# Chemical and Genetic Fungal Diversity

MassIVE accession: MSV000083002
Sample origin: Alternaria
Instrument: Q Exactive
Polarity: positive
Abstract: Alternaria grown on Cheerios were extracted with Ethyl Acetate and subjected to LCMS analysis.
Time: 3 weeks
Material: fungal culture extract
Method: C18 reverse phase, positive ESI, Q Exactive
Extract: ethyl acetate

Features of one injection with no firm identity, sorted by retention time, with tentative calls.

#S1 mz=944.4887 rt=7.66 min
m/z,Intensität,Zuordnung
107.049,95,C7H7O+
133.065,50,C9H9O+
135.080,999,C9H11O+
136.083,40,
147.080,30,
161.096,35,
173.096,186,C12H13O+
191.106,301,C12H15O2+
209.117,374,C12H17O3+
285.148,32,
325.179,149,C21H25O3+
419.221,29,
457.236,24,
475.246,30,
493.257,82,C30H37O6+
609.319,24,
Interpretation: C57H70NO11+; most likely C57H66O11 as [M+NH4]+. No structure assigned. (p = 0.85).
Possible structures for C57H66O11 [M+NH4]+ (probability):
  CC(C)(c1ccc(OCC(O)CO)cc1)c1ccc(OCC(O)COc2ccc(C(C)(C)c3ccc(OCC(O)COc4ccc(C(C)(C)c5ccc(OCC6CO6)cc5)cc4)cc3)cc2)cc1 (in silico) (16%)
  not listed (84%)

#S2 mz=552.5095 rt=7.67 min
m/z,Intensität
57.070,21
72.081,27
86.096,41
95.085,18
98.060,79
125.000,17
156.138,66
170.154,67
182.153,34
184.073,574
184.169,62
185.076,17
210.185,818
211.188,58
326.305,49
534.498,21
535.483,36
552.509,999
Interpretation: Fragments with one fitting formula: 170.154 C10H20NO+, 156.138 C9H18NO+, 98.060 C5H8NO+, 86.096 C5H12N+. No confident formula. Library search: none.

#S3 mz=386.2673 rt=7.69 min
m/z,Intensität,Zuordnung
81.070,87,C6H9+
95.085,153,C7H11+
107.085,89,C8H11+
119.085,91,C9H11+
121.101,85,
135.117,76,C10H15+
170.117,422,C9H16NO2+
173.132,290,C13H17+
175.148,121,C13H19+
182.117,83,C10H16NO2+
191.179,152,C14H23+ loss of C10H13NO3
196.096,82,C10H14NO3+ loss of C14H22
196.133,266,C11H18NO2+ loss of C13H18O
199.148,90,C15H19+ loss of C9H17NO3
214.107,888,
368.258,538,C24H34NO2+ loss of H2O
369.260,86,
386.268,999,C24H36NO3+ precursor
Interpretation: C24H36NO3+; most likely C24H35NO3 as [M+H]+. No structure assigned. (p = 0.90)

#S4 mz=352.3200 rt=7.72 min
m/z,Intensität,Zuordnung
67.054,510,C5H7+
69.070,304,C5H9+
72.044,230,C3H6NO+
81.070,926,C6H9+
83.085,312,C6H11+
90.055,476,C3H8NO2+
93.070,223,C7H9+
95.085,999,C7H11+
107.085,242,C8H11+
109.101,647,C8H13+
121.101,514,
123.117,390,C9H15+
133.101,218,C10H13+
135.117,272,C10H15+
261.221,308,
306.278,754,C20H36NO+ loss of C2H6O
335.295,812,
352.320,265,C22H42NO2+ precursor
Interpretation: Composition C22H42NO2+; not identified further. (p = 0.92)

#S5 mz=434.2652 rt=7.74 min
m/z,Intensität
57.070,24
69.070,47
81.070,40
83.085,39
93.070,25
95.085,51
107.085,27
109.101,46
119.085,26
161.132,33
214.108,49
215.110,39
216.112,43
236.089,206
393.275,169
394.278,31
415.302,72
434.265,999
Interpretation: Composition C26H37NNaO3+; not identified further. This ion alone may not settle the call.

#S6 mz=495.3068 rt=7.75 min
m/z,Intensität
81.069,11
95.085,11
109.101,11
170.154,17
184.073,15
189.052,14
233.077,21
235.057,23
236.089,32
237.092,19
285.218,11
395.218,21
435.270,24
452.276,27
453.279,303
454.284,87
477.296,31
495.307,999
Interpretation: Composition C29H44NaO5+; not identified further. This ion alone may not settle the call.

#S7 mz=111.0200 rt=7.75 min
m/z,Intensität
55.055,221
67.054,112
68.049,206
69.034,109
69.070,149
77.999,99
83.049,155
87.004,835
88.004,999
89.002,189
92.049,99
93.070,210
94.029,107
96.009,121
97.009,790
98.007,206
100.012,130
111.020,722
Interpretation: No confident formula. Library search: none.

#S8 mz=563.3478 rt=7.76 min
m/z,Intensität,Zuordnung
81.070,13,C6H9+
102.037,18,C4H8NS+
131.063,13,C5H11N2S+
132.047,13,C5H10NOS+
149.074,70,C5H13N2OS+
150.078,18,
151.070,17,
227.089,48,
280.236,40,
301.117,12,
431.329,16,C23H47N2O3S+ loss of C6H5NaO2
432.332,63,
433.284,52,C23H42N2NaO2S+ loss of C6H10O3
433.333,20,
489.273,18,
544.386,28,
545.339,20,C29H50N2NaO4S+ loss of H2O
563.349,999,C29H52N2NaO5S+ precursor
Interpretation: C29H52N2NaO5S+; most likely C29H52N2O5S as [M+Na]+. No structure assigned. (p = 0.82).
Possible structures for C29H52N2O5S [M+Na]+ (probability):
  CCCCCC=CCC=CCCCCCCCC(=O)SCCNC(=O)CCNC(=O)C(O)C(C)(C)CO (in silico) (22%)
  not listed (78%)

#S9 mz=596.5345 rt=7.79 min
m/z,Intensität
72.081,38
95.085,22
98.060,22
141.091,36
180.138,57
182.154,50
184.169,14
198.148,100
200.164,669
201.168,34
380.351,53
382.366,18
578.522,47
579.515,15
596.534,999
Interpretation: Fragments with one fitting formula: 141.091 C8H13O2+, 72.081 C4H10N+. Candidate ion formulas, none certain: C35H70N3O4+ 0.34. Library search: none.

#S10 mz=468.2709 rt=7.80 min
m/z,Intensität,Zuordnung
67.054,14,C5H7+
69.070,14,C5H9+
81.070,14,C6H9+
95.085,13,C7H11+
109.101,18,C8H13+
130.065,16,C9H8N+
135.029,11,C4H7O5+
146.060,30,C9H8NO+
159.091,88,
160.095,12,
188.070,247,C11H10NO2+
189.074,38,
205.097,92,
206.100,14,
207.086,72,
208.094,52,C9H15NNaO3+
421.321,14,
468.270,999,C26H39NNaO5+ precursor
Interpretation: C26H39NNaO5+; most likely C26H39NO5 as [M+Na]+. No structure assigned. This scan alone may not settle the call. (p = 0.75)

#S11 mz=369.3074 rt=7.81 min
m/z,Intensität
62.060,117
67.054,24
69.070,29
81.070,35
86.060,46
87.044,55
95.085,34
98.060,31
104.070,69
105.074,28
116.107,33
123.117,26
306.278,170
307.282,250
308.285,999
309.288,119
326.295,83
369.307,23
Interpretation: Fragments with one fitting formula: 104.070 C4H10NO2+, 87.044 C4H7O2+, 62.060 C2H8NO+. No confident formula. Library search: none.

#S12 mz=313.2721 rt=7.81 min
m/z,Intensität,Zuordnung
55.054,50,C4H7+
57.034,149,C3H5O+
57.070,467,C4H9+
62.060,246,
67.054,87,C5H7+
69.070,106,C5H9+
71.085,394,C5H11+
81.070,162,C6H9+
83.085,153,C6H11+
85.101,248,C6H13+
91.054,36,C7H7+
95.085,231,C7H11+
97.101,88,C7H13+
109.101,126,C8H13+
123.117,57,C9H15+ loss of C10H22O3
239.237,37,C16H31O+ loss of C3H6O2
257.247,56,C16H33O2+ loss of C3H4O
313.273,999,C19H37O3+ precursor
Interpretation: A weak lead: MG 16:0, C19H38O4, [M+H-H2O]+. (p = 0.69)

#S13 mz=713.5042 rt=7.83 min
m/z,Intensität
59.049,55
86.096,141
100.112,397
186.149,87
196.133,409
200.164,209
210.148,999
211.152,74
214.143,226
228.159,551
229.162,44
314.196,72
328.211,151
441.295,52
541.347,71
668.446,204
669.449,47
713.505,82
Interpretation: Precursor loses C2H7N to 668.446. Candidate ion formulas, none certain: C37H69N4O9+ 0.77. Assuming C37H69N4O9+: peaks explained: 668.446 C35H62N3O9+, 541.347 C28H49N2O8+, 441.295 C23H41N2O6+, 328.211 C17H30NO5+, 314.196 C16H28NO5+, 228.159 C12H22NO3+, 214.143 C11H20NO3+, 210.148 C12H20NO2+, 200.164 C11H22NO2+, 196.133 C11H18NO2+, 186.149 C10H20NO2+, 100.112 C6H14N+, 86.096 C5H12N+, 59.049 C3H7O+. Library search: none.

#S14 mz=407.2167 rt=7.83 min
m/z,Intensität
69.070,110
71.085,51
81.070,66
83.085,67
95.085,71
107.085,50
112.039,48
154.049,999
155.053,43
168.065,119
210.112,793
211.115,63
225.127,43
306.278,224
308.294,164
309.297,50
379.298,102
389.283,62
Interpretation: Fragments with one fitting formula: 168.065 C8H10NO3+, 154.049 C7H8NO3+, 107.085 C8H11+, 95.085 C7H11+, 83.085 C6H11+, 81.070 C6H9+, 71.085 C5H11+, 69.070 C5H9+. Candidate ion formulas, none certain: C21H31N2O6+ 0.29. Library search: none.

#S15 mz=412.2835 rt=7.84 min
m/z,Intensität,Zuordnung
69.070,83,C5H9+
95.085,37,C7H11+
143.085,50,C11H11+
145.101,34,C11H13+
170.117,111,C9H16NO2+
182.117,361,C10H16NO2+
196.096,59,C10H14NO3+
196.133,84,C11H18NO2+
213.163,79,C16H21+ loss of C10H17NO3
214.107,548,
215.110,39,
217.194,47,C16H25+ loss of C10H13NO3
224.164,37,C13H22NO2+ loss of C13H16O
225.163,67,C17H21+ loss of C9H17NO3
231.174,48,C16H23O+ loss of C10H15NO2
384.289,47,C25H38NO2+ loss of CO
394.273,152,C26H36NO2+ loss of H2O
412.283,999,C26H38NO3+ precursor
Interpretation: Composition C26H38NO3+; not identified further. (p = 0.99)
